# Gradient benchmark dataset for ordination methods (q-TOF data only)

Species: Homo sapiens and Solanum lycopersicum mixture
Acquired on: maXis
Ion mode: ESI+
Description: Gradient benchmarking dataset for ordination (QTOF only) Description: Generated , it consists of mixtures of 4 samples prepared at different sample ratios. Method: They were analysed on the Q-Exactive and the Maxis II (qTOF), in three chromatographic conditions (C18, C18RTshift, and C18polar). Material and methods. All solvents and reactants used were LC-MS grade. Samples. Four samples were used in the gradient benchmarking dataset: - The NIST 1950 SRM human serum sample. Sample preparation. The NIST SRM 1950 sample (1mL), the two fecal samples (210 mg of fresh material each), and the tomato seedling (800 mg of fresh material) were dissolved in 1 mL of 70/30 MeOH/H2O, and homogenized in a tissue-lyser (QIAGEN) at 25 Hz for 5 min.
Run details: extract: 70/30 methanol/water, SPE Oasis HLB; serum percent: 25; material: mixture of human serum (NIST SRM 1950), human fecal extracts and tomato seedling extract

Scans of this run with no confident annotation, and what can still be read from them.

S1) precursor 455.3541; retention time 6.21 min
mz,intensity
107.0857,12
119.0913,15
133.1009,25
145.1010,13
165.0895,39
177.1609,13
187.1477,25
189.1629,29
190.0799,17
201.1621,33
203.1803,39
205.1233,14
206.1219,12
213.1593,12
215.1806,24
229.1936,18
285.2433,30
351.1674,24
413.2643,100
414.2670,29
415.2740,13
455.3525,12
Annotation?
Best ion formula, uncertain: C30H47O3+. This scan alone may not settle the call.

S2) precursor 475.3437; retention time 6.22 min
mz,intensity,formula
95.0875,2,
109.1015,3,
121.1017,4,
137.0579,3,
137.0942,6,
138.1029,2,
147.1196,2,
149.0967,4,
163.1476,2,
165.0905,100,C10H13O2+
166.0939,12,
187.1458,2,
199.1445,3,
203.1064,3,
205.1209,3,
313.2066,2,
341.1078,12,
342.1131,2,
413.2598,2,
447.2265,2,
465.2475,3,
473.3163,3,
Which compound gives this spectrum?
Best ion formula, uncertain: C29H47O5+. This ion alone may not settle the call. Confidence 0.60.

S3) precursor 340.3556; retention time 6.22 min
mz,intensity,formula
173.0393,2,
186.2213,18,C12H28N+
200.2007,26,C12H26NO+
281.0745,2,
340.3552,100,C22H46NO+ precursor
Annotation?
Best ion formula, uncertain: C22H46NO+. Confidence 0.85.
Structure candidates, most likely first: N-decyldodecanamide, CCCCCCCCCCCC(=O)NCCCCCCCCCC as [M+H]+ (6%); decanoyl-decyl-dimethylazanium, CCCCCCCCCC[N+](C)(C)C(=O)CCCCCCCCC as [M]+ (4%); none of these (90%)

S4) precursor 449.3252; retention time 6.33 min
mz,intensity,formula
105.0692,18,C8H9+
107.0809,17,
121.1006,16,C9H13+
133.1014,15,C10H13+
145.0999,16,
147.1157,22,C11H15+
159.1174,35,C12H15+
163.1120,15,C11H15O+
173.1322,15,C13H17+
189.1634,40,C14H21+
213.1624,16,C16H21+
251.1790,19,
269.1921,21,
287.1991,79,C19H27O2+
288.2022,18,
299.2393,18,
311.2575,24,C19H35O3+
325.2508,24,
339.2324,17,
371.2574,15,C24H35O3+
413.3048,100,C27H41O3+
414.3105,33,
Annotation?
C27H45O5+; most likely C27H44O5 as [M+H]+. No structure assigned. Confidence 0.83.

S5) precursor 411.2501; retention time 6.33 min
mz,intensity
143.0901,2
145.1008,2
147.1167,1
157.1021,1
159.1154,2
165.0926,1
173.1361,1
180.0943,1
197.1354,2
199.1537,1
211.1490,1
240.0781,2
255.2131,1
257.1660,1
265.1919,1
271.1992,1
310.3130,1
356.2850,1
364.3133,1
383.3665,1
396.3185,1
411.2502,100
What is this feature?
Best ion formula, uncertain: C24H36NaO4+.

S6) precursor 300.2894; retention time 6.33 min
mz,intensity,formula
95.0867,10,
105.0701,3,
115.0940,3,
121.1033,3,
141.0701,3,
145.0734,6,
151.1142,4,
160.1007,26,
173.1117,7,
174.1133,7,
215.1104,3,
240.0080,4,
240.2645,6,
252.2665,3,
254.2834,52,C17H36N+
255.2878,12,
266.2835,12,
282.2773,100,C18H36NO+
283.2801,20,
284.2946,38,
300.2870,19,C18H38NO2+ precursor
Identity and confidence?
C18H38NO2+; most likely C18H37NO2 as [M+H]+. No structure assigned. Confidence 0.87.

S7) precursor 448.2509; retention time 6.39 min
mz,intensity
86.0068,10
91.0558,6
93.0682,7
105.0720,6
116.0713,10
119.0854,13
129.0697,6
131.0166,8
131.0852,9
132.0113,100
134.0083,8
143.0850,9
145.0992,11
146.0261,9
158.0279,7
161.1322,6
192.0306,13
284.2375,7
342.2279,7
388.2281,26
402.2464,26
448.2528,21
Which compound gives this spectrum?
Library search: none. No formula scored well. Neutral losses: CH2O2 to 402.2464, C2H4O2 to 388.2281. Low-mass fragments fit 161.1322 C12H17+, 143.0850 C11H11+, 131.0852 C10H11+, 129.0697 C10H9+, 119.0854 C9H11+, 116.0713 C5H10NO2+.

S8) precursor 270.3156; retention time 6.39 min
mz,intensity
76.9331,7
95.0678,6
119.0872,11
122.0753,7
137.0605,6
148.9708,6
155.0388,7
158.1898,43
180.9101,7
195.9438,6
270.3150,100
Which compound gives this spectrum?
The ion is C18H40N+.

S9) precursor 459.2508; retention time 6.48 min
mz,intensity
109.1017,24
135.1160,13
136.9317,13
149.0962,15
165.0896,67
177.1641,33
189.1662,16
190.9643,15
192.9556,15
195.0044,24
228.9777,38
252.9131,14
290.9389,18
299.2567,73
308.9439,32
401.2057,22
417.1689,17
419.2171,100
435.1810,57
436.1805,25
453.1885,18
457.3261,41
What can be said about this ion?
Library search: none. No formula scored well. Low-mass fragments fit 149.0962 C10H13O+, 135.1160 C10H15+, 109.1017 C8H13+.

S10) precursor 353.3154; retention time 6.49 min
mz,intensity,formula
107.0863,3,C8H11+
124.0500,2,
126.0785,5,
133.0997,2,
139.0845,2,
145.1015,2,C11H13+
165.0932,2,
171.1231,2,
173.1335,3,
175.1480,3,C13H19+
203.1838,2,
213.1648,2,
239.1756,2,C13H23N2O2+
247.9288,2,
265.2632,7,C17H33N2+
309.2886,16,C19H37N2O+
313.9447,2,
353.3152,100,C21H41N2O2+ precursor
Identity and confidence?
Best ion formula, uncertain: C21H41N2O2+. Confidence 0.56.

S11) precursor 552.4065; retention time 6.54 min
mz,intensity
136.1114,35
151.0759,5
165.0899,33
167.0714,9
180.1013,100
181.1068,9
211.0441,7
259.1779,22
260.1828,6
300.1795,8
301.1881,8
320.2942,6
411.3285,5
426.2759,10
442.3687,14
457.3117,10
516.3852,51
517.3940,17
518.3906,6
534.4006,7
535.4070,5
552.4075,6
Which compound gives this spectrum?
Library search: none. No formula scored well. Neutral losses: 2 H2O to 516.3852. Low-mass fragments fit 151.0759 C9H11O2+, 136.1114 C9H14N+.

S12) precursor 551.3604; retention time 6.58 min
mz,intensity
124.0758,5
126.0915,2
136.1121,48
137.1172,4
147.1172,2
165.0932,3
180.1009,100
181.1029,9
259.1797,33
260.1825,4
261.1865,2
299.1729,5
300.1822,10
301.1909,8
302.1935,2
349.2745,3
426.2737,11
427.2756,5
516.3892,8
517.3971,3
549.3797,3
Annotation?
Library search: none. No formula scored well. Low-mass fragments fit 136.1121 C9H14N+, 124.0758 C7H10NO+.

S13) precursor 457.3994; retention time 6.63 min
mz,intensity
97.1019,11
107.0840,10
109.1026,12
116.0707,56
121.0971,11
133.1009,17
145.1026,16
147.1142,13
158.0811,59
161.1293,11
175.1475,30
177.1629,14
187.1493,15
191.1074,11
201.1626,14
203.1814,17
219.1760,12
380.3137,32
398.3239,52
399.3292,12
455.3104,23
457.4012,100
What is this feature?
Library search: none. Formula candidates: C26H53N2O4+ (score 0.30, explains 62%). Neutral losses: C3H9N to 398.3239. Low-mass fragments fit 133.1009 C10H13+, 121.0971 C4H13N2O2+, 116.0707 C5H10NO2+, 97.1019 C7H13+.

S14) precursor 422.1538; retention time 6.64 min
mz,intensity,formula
201.0828,3,
215.0996,2,
241.1014,3,
242.1080,8,C14H13FN3+
252.2695,4,
255.1140,3,
256.1230,7,C15H15FN3+
257.1304,3,
270.1396,100,C16H17FN3+
271.1426,17,
282.1398,3,
284.1545,22,C17H19FN3+
285.1568,4,
300.1167,3,
328.1468,4,
342.1598,9,C19H21FN3O2+
343.1684,3,
344.1757,11,C19H23FN3O2+
345.1771,2,
422.1530,31,C20H25FN3O4S+ precursor
Which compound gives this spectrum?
Tentatively CC(C)c1nc(N(C)S(C)(=O)=O)nc(-c2ccc(F)cc2)c1C=CC1OCCO1 or a related isomer (C20H24FN3O4S, [M+H]+). Confidence 0.52.

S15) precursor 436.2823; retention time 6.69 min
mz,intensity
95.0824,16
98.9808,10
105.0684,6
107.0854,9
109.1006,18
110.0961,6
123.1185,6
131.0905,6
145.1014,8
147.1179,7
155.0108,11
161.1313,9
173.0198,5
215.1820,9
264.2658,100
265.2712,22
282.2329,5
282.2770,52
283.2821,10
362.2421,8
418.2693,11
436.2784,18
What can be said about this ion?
Best ion formula, uncertain: C21H43NO6P+. This scan alone may not settle the call.
